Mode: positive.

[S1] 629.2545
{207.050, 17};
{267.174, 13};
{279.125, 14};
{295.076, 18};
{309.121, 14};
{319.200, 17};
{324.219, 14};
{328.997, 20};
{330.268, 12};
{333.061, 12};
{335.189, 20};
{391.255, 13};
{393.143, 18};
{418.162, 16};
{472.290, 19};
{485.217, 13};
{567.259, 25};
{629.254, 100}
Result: Likely formula C31H42O12 ([M+Na]+, ion C31H42NaO12+). Another ion of the same compound would help confirm this. (p = 0.84). Eluted at 231 s.
Peak assignments: 629.254 precursor; 567.259 C30H40NaO9+ (CH2O3 lost); 393.143 C16H25O11+; 309.121 C12H21O9+; 279.125 C15H19O5+; 207.050 C7H11O7+

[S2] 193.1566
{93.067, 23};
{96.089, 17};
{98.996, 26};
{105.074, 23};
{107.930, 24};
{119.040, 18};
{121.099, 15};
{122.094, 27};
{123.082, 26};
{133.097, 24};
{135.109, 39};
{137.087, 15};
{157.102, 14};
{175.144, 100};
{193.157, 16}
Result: Ion formula C13H21O+; adduct and structure open. This scan alone may not settle the call. Much of the strong signal is not assigned to this ion. Eluted at 232 s.

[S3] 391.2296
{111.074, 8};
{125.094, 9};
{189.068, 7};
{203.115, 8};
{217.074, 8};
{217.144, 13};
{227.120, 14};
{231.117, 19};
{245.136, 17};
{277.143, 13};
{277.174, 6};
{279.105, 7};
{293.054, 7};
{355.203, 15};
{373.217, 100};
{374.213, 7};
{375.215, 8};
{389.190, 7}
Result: Tentative composition C19H35O8+. This scan alone may not settle the call. Eluted at 235 s.

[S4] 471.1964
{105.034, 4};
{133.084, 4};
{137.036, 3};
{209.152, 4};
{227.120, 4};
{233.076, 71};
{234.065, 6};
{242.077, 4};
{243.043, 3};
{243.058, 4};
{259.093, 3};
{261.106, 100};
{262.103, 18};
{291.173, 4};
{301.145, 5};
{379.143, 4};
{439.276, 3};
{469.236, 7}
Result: Tentative composition C24H32NaO8+. This scan alone may not settle the call. Much of the strong signal is not assigned to this ion. Eluted at 237 s.

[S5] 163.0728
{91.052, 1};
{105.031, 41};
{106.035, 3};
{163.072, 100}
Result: Ion formula C8H12NaO2+; adduct and structure open. This scan alone may not settle the call. (p = 0.91). Eluted at 241 s.
Candidates for C8H12O2 [M+Na]+, with the chance of each: 3-cyclopropyl-2-methylbut-2-enoic acid, CC(C(=O)O)=C(C)C1CC1 0.07; 1-methyl-3-methylidenecyclopentane-1-carboxylic acid, C=C1CCC(C)(C(=O)O)C1 0.03; other 0.90
Peak assignments: 163.072 precursor; 105.031 C5H6NaO+ (C3H6O lost)

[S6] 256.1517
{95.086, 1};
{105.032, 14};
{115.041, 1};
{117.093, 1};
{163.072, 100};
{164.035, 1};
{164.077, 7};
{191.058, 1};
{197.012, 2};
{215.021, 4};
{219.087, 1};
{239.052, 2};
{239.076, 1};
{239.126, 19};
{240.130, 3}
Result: Ion formula C13H22NO4+; adduct and structure open. This scan alone may not settle the call. Much of the strong signal is not assigned to this ion. Eluted at 241 s.

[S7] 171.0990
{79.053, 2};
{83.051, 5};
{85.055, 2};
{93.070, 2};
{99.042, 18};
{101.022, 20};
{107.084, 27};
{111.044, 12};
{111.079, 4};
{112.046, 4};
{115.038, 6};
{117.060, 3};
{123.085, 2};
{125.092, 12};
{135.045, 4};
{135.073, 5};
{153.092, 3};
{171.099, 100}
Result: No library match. No formula scored well. Precursor loses C4H8 to 115.038, C2H4O2 to 111.079, CH2O2 + H2O to 107.084. Eluted at 242 s.

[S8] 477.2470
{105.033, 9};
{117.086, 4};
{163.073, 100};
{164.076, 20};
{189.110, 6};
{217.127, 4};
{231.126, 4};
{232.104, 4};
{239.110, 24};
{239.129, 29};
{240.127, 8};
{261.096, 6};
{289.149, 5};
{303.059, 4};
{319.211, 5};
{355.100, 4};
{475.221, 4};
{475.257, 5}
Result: Ion formula C26H37O8+; adduct and structure open. Another ion of the same compound would help confirm this. Much of the strong signal is not assigned to this ion. Eluted at 243 s.

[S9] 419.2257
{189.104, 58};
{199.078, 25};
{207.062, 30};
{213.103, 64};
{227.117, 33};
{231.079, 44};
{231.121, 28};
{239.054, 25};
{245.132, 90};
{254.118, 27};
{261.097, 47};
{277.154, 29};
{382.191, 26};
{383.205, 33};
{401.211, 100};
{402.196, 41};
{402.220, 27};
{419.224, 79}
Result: Tentative composition C20H35O9+. This scan alone may not settle the call. Much of the strong signal is not assigned to this ion. Eluted at 244 s.

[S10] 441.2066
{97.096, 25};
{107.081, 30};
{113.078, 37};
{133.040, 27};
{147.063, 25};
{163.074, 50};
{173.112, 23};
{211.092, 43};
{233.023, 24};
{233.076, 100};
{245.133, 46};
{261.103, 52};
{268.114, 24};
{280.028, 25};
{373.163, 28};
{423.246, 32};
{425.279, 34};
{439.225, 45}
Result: Tentative composition C20H34NaO9+. Another ion of the same compound would help confirm this. Eluted at 244 s.

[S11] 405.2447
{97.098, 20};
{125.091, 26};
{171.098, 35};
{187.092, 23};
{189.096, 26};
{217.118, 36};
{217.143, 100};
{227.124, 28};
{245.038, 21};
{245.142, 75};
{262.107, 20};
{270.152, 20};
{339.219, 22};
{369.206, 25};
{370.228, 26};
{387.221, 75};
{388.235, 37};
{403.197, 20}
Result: Tentative composition C20H37O8+. This scan alone may not settle the call. Much of the strong signal is not assigned to this ion. Eluted at 248 s.

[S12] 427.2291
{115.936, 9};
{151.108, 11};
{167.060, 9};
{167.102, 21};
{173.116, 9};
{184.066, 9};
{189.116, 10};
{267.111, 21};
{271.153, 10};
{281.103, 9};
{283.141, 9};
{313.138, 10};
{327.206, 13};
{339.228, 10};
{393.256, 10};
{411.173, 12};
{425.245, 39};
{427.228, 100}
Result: Ion formula C20H36NaO8+; adduct and structure open. Another ion of the same compound would help confirm this. Eluted at 248 s.

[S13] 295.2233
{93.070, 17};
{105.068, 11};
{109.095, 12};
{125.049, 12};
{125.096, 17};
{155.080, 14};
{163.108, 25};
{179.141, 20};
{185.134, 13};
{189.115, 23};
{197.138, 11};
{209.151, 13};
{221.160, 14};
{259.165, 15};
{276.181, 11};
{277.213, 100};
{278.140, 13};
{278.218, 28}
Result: Ion formula C18H31O3+; adduct and structure open. This scan alone may not settle the call. Much of the strong signal is not assigned to this ion. Eluted at 248 s.

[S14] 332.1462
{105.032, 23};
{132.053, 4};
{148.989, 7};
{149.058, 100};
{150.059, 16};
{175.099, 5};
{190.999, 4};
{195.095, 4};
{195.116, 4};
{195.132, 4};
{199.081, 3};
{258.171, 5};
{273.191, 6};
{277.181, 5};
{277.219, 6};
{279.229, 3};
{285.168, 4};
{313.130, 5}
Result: Likely Diethylene glycol dibenzoate, O=C(OCCOCCOC(=O)c1ccccc1)c1ccccc1 (C18H18O5, [M+NH4]+). Likely class: Benzene and substituted derivatives. This scan alone may not settle the call. (p = 0.86). Eluted at 251 s.
Candidates for C18H18O5 [M+NH4]+, with the chance of each: Diethylene glycol dibenzoate, O=C(OCCOCCOC(=O)c1ccccc1)c1ccccc1 0.86; other 0.14
Peak assignments: 149.058 C9H9O2+ (piece *CCOC(=O)c1ccccc1); 105.032 C7H5O+ benzoyl

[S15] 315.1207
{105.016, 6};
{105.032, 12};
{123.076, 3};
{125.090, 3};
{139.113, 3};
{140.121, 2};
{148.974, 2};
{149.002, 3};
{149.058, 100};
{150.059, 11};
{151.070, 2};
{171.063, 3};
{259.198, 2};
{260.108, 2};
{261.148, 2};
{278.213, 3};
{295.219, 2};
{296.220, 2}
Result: [M+H]+ of C18H18O5; best candidate, uncertain: Diethylene glycol dibenzoate, O=C(OCCOCCOC(=O)c1ccccc1)c1ccccc1. This scan alone may not settle the call. (p = 0.50). Eluted at 252 s.
Candidates for C18H18O5 [M+H]+, with the chance of each: Diethylene glycol dibenzoate, O=C(OCCOCCOC(=O)c1ccccc1)c1ccccc1 0.50; other 0.50
Peak assignments: 149.058 C9H9O2+; 105.032 C7H5O+

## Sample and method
Species: Homo sapiens
Mass spectrometer: maXis
Study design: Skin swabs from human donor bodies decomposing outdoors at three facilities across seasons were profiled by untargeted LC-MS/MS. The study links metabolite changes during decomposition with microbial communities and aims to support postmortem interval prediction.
Material: skin swab
Clinical group: deceased
Treatment: decomposition of donor body outdoors
Extract: 80% methanol
Method: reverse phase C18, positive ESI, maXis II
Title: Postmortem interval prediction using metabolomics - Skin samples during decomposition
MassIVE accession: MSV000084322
